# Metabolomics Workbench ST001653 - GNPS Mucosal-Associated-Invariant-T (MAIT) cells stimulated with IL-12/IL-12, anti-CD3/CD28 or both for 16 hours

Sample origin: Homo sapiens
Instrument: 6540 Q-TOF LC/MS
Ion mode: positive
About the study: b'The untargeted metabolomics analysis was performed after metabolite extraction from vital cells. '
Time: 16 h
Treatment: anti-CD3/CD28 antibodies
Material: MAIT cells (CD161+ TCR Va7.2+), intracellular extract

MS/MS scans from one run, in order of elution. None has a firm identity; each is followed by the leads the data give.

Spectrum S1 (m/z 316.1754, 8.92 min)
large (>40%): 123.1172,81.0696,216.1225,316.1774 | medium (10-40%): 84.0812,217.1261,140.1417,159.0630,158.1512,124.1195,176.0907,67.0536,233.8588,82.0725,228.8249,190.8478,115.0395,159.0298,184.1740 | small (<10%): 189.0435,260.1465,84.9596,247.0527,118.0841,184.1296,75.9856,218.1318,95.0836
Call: Ion formula probably C15H26NO6+. A better scan would help confirm this. (p = 0.81)

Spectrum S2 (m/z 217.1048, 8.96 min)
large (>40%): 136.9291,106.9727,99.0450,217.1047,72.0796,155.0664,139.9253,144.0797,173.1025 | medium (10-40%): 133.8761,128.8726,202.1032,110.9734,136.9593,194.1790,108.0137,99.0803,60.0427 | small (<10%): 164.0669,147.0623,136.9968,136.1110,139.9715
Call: By mass alone: 173.1025 C6H13N4O2+. No formula scored well. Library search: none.

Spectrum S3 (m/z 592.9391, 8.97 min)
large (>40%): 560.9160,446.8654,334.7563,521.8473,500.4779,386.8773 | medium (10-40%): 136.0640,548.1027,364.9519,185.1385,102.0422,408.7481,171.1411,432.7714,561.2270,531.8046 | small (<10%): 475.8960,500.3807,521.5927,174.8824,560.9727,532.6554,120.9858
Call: Likely inorganic or metal-containing ion. (p = 0.65)

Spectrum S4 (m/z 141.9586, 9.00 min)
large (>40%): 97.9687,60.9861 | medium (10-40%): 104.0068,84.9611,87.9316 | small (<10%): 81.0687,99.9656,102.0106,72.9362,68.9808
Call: Likely inorganic or metal-containing ion. (p = 0.80)

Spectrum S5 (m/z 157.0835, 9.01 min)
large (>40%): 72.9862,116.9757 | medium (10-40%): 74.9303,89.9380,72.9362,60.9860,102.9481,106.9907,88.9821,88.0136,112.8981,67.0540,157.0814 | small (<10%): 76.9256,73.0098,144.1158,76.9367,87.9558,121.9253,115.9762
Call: Likely inorganic or metal-containing ion. A better scan would help confirm this. (p = 0.78)

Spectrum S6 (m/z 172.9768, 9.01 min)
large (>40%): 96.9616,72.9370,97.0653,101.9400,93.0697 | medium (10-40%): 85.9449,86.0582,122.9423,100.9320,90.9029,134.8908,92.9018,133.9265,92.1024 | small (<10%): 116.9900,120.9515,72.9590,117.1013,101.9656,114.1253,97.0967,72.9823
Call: Likely inorganic or metal-containing ion. (p = 0.65)

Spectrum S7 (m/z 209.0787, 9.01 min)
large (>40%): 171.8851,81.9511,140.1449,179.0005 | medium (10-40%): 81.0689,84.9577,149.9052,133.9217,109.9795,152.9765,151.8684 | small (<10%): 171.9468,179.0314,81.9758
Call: Ion formula probably C9H14NaO4+. This ion alone may not settle the call. Much of the strong signal is not assigned to this ion.

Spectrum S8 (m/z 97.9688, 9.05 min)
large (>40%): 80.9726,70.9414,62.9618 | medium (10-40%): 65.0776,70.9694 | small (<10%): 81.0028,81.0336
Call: Likely inorganic or metal-containing ion. (p = 0.80)
